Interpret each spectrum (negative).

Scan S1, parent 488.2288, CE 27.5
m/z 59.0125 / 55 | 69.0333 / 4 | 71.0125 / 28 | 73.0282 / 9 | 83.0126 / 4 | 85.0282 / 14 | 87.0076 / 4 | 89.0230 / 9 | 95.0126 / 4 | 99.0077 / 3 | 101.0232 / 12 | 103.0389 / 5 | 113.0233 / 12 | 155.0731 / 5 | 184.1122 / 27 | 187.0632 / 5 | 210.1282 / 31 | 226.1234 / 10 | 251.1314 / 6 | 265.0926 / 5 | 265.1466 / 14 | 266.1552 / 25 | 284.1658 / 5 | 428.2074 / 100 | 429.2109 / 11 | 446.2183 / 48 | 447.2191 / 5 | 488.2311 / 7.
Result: Tentative composition C26H34NO8-. Confidence 0.83.
Assigned peaks: 210.1282 = C15H16N-; 226.1234 = C15H16NO-; 265.0926 = C10H17O8-; 266.1552 = C18H20NO-; 284.1658 = C18H22NO2-; 428.2074 = C24H30NO6- loss of C2H4O2; 446.2183 = C24H32NO7- loss of C2H2O; 488.2311 = precursor

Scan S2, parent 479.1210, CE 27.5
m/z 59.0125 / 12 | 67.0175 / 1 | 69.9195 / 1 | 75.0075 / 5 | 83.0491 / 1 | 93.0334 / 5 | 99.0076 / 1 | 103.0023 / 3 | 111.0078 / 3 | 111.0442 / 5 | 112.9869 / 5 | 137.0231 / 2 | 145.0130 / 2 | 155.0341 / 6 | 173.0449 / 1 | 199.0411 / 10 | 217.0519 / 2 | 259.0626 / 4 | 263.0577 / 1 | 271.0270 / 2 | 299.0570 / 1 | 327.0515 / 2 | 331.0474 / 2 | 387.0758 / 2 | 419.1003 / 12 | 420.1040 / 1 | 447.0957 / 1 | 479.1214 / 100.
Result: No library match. No confident formula. Precursor loses CH4O to 447.0957, C2H4O2 to 419.1003, C6H12O6 to 299.0570.

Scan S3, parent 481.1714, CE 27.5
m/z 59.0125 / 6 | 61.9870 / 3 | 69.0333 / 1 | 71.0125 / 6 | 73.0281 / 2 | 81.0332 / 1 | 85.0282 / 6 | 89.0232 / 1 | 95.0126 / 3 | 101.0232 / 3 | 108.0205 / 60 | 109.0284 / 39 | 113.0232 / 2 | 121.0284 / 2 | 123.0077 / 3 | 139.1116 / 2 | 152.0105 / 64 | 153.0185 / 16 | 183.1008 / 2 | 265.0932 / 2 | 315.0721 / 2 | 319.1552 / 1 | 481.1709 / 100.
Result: Tentative composition C23H29O11-. The call may need more than this one scan.

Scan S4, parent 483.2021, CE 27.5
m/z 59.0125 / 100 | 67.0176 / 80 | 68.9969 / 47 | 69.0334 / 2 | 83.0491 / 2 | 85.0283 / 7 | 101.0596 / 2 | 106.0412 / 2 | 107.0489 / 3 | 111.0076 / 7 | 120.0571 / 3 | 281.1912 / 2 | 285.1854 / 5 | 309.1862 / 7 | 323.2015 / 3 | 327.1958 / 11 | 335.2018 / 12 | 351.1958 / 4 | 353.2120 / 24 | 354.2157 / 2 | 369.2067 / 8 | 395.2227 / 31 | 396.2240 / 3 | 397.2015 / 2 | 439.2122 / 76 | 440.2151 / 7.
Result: C27H31O8-; most likely C27H32O8 as [M-H]-. No structure assigned.

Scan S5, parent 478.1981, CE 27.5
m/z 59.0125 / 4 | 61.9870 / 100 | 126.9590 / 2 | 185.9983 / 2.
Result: Tentative composition C26H28N3O6-.

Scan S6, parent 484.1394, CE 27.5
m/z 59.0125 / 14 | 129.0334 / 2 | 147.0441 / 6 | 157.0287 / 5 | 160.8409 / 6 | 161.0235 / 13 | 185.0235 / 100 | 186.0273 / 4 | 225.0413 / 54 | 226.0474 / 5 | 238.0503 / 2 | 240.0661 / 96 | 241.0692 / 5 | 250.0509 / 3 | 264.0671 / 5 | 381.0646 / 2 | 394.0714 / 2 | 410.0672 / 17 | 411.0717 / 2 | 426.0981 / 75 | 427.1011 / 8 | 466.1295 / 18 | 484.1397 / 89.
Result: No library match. Ranked ion formulas (unconfirmed): C20H26N3O9S- (score 0.41, explains 90%). Precursor loses H2O to 466.1295.

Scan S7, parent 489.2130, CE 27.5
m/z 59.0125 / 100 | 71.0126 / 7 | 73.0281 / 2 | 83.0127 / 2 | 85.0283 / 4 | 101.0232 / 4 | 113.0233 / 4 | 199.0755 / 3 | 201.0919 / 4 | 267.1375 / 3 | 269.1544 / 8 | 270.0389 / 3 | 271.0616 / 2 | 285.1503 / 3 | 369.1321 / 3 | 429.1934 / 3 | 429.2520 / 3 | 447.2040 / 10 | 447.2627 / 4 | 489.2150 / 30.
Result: C26H33O9-; most likely C26H34O9 as [M-H]-. No structure assigned.

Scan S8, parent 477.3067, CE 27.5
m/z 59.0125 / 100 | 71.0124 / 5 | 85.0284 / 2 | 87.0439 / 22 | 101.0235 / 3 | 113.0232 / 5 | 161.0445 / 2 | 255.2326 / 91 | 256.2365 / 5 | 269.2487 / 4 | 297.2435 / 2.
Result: Tentative composition C24H45O9-. The call may need more than this one scan.

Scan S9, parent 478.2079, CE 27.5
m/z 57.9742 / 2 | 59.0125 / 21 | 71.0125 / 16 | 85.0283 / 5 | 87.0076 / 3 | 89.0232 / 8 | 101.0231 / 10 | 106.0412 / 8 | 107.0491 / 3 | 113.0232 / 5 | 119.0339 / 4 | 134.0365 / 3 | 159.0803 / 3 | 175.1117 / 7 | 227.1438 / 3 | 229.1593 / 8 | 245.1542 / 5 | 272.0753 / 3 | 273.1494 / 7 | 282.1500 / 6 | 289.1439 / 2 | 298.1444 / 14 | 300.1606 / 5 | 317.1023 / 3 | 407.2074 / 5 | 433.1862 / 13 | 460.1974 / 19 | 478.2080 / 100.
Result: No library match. No confident formula. Precursor loses H2O to 460.1974, CH3NO to 433.1862, C6H12O6 to 298.1444. By mass alone: 106.0412 C5H4N3-.

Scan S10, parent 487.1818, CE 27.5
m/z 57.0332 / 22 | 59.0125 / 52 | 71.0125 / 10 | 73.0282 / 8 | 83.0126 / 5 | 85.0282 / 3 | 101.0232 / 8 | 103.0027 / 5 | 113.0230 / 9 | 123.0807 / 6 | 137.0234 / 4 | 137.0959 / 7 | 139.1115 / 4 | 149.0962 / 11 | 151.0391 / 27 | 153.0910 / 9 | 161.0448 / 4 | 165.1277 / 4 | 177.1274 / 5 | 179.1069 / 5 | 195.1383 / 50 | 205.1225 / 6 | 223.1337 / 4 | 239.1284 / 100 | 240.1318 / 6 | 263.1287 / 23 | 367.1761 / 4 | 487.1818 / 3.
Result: C22H31O12-; most likely C22H32O12 as [M-H]-. No structure assigned.

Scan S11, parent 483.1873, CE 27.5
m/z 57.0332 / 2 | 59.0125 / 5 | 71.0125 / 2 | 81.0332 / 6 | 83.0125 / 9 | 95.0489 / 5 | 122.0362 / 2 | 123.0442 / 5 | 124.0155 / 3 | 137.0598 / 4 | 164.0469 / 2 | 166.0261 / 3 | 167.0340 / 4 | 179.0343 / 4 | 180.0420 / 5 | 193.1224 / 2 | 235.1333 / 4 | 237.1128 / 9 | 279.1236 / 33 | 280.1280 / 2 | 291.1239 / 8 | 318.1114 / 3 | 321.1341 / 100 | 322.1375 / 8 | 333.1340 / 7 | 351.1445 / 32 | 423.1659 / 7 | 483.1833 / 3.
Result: C23H31O11-; most likely C23H32O11 as [M-H]-. No structure assigned. Confidence 0.83.
Assigned peaks: 237.1128 = C13H17O4-; 279.1236 = C15H19O5-; 291.1239 = C16H19O5- loss of C7H12O6; 321.1341 = C17H21O6- loss of C6H10O5; 333.1340 = C18H21O6- loss of C5H10O5; 351.1445 = C18H23O7- loss of C5H8O4; 423.1659 = C21H27O9- loss of C2H4O2; 483.1833 = precursor

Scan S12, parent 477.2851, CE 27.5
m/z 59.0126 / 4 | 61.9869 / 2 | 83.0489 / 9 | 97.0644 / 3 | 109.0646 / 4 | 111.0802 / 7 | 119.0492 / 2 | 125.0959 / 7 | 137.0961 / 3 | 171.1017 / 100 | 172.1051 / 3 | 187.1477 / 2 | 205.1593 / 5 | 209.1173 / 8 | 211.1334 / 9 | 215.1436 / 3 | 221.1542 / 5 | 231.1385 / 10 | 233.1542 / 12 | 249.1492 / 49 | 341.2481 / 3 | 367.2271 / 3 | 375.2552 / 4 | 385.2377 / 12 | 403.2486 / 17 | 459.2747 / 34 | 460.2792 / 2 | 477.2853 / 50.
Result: Tentative composition C27H41O7-. Confidence 0.78.
Assigned peaks: 205.1593 = C14H21O-; 211.1334 = C12H19O3-; 221.1542 = C14H21O2-; 231.1385 = C15H19O2-; 233.1542 = C15H21O2-; 249.1492 = C15H21O3-; 375.2552 = C23H35O4- loss of C4H6O3; 403.2486 = C24H35O5- loss of C3H6O2; 459.2747 = C27H39O6- loss of H2O; 477.2853 = precursor

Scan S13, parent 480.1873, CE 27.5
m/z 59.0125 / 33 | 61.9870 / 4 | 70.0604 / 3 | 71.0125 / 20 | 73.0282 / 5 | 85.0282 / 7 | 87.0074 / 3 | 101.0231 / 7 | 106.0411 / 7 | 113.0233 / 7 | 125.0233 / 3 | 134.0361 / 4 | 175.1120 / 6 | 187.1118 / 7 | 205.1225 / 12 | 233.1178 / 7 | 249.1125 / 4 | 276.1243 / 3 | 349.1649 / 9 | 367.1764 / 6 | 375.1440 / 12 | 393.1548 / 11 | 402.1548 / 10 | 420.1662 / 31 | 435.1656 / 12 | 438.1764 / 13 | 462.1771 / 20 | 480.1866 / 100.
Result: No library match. No confident formula. Precursor loses H2O to 462.1771, C2H2O to 438.1764, CH3NO to 435.1656, C2H4O2 to 420.1662. By mass alone: 106.0411 C5H4N3-.

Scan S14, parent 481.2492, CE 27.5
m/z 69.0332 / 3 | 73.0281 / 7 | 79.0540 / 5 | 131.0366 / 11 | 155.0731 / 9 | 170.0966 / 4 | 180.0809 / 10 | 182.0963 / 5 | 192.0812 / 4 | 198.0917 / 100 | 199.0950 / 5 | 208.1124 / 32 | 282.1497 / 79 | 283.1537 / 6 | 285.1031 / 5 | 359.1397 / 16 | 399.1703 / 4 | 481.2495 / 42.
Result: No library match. Ranked ion formulas (unconfirmed): C23H37N4O5S- (score 0.09, explains 75%).

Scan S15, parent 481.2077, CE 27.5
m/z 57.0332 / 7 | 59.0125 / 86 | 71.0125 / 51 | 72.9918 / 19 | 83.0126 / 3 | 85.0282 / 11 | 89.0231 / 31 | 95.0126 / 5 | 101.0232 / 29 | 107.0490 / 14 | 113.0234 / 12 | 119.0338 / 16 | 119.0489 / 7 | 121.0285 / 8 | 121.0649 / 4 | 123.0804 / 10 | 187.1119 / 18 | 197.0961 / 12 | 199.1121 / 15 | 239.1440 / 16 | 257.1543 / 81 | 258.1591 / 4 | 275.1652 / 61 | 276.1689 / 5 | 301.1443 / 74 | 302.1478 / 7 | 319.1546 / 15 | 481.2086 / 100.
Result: C24H33O10-; most likely C24H34O10 as [M-H]-. No structure assigned.

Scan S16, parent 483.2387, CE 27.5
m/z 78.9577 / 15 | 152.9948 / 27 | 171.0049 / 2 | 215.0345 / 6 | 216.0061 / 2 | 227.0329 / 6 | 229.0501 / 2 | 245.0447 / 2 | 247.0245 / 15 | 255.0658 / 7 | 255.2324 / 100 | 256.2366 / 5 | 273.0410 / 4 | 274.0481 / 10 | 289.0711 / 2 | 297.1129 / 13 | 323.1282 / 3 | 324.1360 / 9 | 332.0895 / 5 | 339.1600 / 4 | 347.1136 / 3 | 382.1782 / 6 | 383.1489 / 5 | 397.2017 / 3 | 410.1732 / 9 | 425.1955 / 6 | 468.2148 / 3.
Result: Tentative composition C28H35O7-.

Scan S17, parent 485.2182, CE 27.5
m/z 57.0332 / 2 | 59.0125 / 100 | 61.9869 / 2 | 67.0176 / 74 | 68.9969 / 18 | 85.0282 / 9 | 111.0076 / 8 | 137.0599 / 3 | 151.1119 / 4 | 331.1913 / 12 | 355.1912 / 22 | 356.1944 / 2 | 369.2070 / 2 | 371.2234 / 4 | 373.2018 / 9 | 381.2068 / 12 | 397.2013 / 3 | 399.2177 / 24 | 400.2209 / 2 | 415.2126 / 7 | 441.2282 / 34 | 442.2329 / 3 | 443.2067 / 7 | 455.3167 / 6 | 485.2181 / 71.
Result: Tentative composition C27H33O8-.

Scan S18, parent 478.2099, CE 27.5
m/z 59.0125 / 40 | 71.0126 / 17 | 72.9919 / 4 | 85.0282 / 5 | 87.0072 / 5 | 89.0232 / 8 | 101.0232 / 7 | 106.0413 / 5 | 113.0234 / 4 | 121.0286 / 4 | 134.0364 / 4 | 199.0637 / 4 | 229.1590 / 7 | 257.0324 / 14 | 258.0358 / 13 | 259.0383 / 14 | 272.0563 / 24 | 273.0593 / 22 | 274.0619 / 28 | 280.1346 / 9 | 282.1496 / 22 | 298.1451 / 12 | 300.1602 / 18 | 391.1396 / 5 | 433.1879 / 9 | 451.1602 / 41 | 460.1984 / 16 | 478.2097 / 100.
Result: Tentative composition C25H28N5O5-. Confidence 0.59.
Assigned peaks: 106.0413 = C5H4N3-; 113.0234 = C3H3N3O2-•; 134.0364 = C6H4N3O-; 199.0637 = C10H7N4O-; 229.1590 = C14H19N3-•; 272.0563 = C14H10NO5-; 280.1346 = C18H18NO2- loss of C7H10N4O3; 282.1496 = C18H20NO2- loss of C7H8N4O3; 298.1451 = C18H20NO3- loss of C7H8N4O2; 300.1602 = C18H22NO3- loss of C7H6N4O2; 433.1879 = C24H25N4O4- loss of CH3NO; 460.1984 = C25H26N5O4- loss of H2O; 478.2097 = precursor

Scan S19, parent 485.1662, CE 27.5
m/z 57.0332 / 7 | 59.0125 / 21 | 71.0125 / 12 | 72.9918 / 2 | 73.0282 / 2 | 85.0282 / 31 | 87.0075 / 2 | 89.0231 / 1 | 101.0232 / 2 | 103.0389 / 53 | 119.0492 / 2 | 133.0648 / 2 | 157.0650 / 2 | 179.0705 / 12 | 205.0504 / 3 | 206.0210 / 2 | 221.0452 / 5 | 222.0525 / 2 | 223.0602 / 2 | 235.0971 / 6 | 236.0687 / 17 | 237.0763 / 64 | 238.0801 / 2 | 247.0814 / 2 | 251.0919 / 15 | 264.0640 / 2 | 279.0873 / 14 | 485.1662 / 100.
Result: C22H29O12-; most likely C22H30O12 as [M-H]-. No structure assigned.

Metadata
Source given for the study: Citrus trifoliata
MS platform: Q Exactive
Data set: Reference metabolome of Citrus trifoliata, several tissues, redundant spectra removed
